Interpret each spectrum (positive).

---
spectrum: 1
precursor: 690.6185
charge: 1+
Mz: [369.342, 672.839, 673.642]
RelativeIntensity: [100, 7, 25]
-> Best ion formula, uncertain: C47H80NO2+. This scan alone may not settle the call. It comes off at 1695 s.

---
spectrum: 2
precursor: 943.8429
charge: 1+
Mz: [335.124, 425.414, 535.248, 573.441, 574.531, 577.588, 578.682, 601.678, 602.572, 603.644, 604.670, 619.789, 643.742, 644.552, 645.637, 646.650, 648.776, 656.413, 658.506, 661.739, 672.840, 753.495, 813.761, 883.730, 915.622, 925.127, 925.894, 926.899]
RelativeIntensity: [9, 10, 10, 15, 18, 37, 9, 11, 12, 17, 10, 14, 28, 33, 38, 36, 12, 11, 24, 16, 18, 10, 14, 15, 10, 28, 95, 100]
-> Best ion formula, uncertain: C59H111N2O6+. This ion alone may not settle the call. It comes off at 1697 s.

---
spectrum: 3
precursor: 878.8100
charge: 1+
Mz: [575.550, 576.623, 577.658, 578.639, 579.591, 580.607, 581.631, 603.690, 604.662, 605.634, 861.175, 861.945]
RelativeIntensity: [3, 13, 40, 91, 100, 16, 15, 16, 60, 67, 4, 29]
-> Best ion formula, uncertain: C55H106NO6+. The selected precursor is its M+2 isotope peak. It comes off at 1699 s.

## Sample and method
Organism or sample type: Homo sapiens
Mass spectrometer: LTQ Velos ETD
Material: blood plasma
Clinical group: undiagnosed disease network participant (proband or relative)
Method: LC-MS/MS lipidomics positive mode
Dataset: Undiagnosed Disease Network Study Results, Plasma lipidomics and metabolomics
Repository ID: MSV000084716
